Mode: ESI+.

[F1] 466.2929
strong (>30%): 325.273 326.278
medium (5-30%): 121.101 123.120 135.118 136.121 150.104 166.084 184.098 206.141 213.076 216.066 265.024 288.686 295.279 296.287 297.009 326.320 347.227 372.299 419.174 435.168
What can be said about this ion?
Tentative composition C22H45NO7P+. A better scan would help confirm this. Elutes at 368 s.

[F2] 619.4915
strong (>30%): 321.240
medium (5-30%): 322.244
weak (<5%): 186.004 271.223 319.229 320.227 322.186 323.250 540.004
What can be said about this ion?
Tentative composition C36H68NaO6+. Confidence 0.82. Elutes at 428 s.

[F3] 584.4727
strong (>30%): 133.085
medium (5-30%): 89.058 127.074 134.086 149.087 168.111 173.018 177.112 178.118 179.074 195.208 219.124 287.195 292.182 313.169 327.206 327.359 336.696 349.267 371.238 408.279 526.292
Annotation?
Tentatively CCCCCCCCCCCCCCOCCOCCOCCOCCOCCOCCOCCOCCO or a related isomer (C30H62O9, [M+NH4]+). Confidence 0.56. Elutes at 450 s.
Candidates for C30H62O9 [M+NH4]+, with the chance of each: CCCCCCCCCCCCCCOCCOCCOCCOCCOCCOCCOCCOCCO: 56%; not listed: 44%

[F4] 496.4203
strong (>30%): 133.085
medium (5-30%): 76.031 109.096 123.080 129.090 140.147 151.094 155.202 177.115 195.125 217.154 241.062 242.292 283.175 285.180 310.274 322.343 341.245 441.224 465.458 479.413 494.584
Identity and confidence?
Ion C26H58NO7+, likely [M+NH4]+ of C26H54O7; structure open. Confidence 0.74. Elutes at 455 s.
Candidates for C26H54O7 [M+NH4]+, with the chance of each: 3,6,9,12,15,18-Hexaoxadotriacontan-1-ol, CCCCCCCCCCCCCCOCCOCCOCCOCCOCCOCCO: 38%; CC(C)(C)OCCCCCCCCCCCCOCCOCCOCCOCCOCCO: 6%; CCCCCCCOCCOCCOCCOCCOCCOCCOCCCCCCC: 4%; CCCCCCCCCCOCCOCCOCCOCCOCCOCCCCCCO: 3%; CCCCCCCCCCOCCOCCOCCOCCOCCOCCOCCCC: 3%; not listed: 46%

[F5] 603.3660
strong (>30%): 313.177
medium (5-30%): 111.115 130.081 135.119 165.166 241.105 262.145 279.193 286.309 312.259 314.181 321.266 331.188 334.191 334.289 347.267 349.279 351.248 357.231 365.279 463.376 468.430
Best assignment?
The ion is C36H52NaO6+. A better scan would help confirm this. Elutes at 457 s.

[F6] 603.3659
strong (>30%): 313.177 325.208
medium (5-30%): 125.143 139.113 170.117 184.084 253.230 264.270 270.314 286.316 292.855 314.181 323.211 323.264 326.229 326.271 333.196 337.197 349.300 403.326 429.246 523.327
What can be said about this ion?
The ion is C36H52NaO6+. A better scan would help confirm this. Much of the strong signal is not assigned to this ion. Elutes at 461 s.

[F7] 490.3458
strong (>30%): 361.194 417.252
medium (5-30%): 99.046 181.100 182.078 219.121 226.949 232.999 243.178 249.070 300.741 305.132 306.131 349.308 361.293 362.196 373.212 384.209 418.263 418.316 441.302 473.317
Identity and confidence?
Tentative composition C31H44N3O2+. A better scan would help confirm this. Elutes at 537 s.

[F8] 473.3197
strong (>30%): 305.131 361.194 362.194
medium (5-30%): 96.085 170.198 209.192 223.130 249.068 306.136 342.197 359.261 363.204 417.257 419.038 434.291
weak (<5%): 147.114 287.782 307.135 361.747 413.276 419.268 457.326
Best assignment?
Ion C29H46O3P+, likely [M+H]+ of C29H45O3P; structure open. Likely class: Benzene and substituted derivatives. Confidence 0.89. Elutes at 540 s.
Candidates for C29H45O3P [M+H]+, with the chance of each: CC(C)(C)c1ccc(OP(C)(=O)Oc2ccc(C(C)(C)C)cc2C(C)(C)C)c(C(C)(C)C)c1: 25%; bis(2,4-ditert-butylphenyl) methyl phosphite, COP(Oc1ccc(C(C)(C)C)cc1C(C)(C)C)Oc1ccc(C(C)(C)C)cc1C(C)(C)C: 14%; Cc1cc(C(C)(C)C)c(OP(O)Oc2ccc(C(C)(C)C)cc2C(C)(C)C)c(C(C)(C)C)c1: 11%; not listed: 50%

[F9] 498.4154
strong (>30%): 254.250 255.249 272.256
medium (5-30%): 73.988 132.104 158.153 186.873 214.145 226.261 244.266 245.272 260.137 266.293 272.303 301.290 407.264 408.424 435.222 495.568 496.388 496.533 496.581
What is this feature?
Fragments: 272.256 C16H34NO2+, 158.153 C9H20NO+. Tentative composition C29H56NO5+. Much of the strong signal is not assigned to this ion. Elutes at 549 s.

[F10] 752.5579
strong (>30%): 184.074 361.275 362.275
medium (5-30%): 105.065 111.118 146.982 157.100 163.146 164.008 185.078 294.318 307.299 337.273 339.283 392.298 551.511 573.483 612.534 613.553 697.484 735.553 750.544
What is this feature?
Fragments: 613.553 C41H73O3+, 361.275 C23H37O3+, 337.273 C21H37O3+, 184.074 C5H15NO4P+. Tentative composition C43H79NO7P+. Likely class: Glycerophospholipids. Confidence 0.81. Elutes at 550 s.

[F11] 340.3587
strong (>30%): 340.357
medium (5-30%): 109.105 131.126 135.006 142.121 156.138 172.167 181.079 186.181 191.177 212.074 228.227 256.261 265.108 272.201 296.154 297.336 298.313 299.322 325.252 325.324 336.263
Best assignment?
Tentative composition C22H46NO+. A better scan would help confirm this. Much of the strong signal is not assigned to this ion. Elutes at 560 s.

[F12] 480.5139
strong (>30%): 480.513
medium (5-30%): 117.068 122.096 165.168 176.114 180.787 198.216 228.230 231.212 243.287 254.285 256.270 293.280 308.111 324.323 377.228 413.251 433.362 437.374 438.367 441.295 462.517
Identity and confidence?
Tentative composition C32H66NO+. A better scan would help confirm this. Elutes at 580 s.

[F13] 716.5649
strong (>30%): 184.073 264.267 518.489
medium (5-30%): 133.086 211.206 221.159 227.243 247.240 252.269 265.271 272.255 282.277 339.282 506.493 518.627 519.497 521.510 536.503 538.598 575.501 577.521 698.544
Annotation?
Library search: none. No confident formula. Mass differences fit C6H12O6 to 536.503. Low-mass fragments fit 133.086 C6H13O3+. Elutes at 580 s.

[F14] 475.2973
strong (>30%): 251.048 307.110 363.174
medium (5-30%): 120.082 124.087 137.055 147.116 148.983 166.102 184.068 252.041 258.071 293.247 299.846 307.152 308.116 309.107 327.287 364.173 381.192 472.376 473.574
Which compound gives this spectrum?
Ion C28H44O4P+, likely [M+H]+ of C28H43O4P; structure open. Elutes at 581 s.

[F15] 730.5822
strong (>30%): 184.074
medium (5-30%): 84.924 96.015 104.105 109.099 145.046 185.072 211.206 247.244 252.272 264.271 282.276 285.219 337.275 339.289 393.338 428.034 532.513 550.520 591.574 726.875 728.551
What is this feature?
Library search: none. No confident formula. Mass differences fit C6H12O6 to 550.520. Elutes at 608 s.

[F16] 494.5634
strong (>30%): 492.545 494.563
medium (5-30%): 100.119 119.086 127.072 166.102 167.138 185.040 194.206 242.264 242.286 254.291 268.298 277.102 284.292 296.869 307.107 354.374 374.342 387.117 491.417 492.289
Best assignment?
Tentative composition C34H72N+. A better scan would help confirm this. Much of the strong signal is not assigned to this ion. Elutes at 627 s.

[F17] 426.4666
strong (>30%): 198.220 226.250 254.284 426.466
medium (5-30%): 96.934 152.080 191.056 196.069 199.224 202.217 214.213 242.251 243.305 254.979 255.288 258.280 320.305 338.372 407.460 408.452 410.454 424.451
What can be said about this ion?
Tentative composition C28H60NO+. Elutes at 649 s.

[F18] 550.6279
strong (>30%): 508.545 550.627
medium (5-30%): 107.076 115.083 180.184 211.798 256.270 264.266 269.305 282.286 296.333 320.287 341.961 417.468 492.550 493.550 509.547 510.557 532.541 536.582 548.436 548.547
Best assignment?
Tentative composition C38H80N+. Elutes at 769 s.

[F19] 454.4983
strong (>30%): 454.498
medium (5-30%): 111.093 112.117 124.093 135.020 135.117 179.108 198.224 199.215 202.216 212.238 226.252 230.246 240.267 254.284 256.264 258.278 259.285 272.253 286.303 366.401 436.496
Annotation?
Tentative composition C30H64NO+. Elutes at 773 s.

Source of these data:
Study organism: Pseudomonas aeruginosa group
Acquired on: maXis
Run details: health: cystic fibrosis; material: sputum culture in artificial CF medium; setting: pH 5.5
Title: WinCF pH Experiments
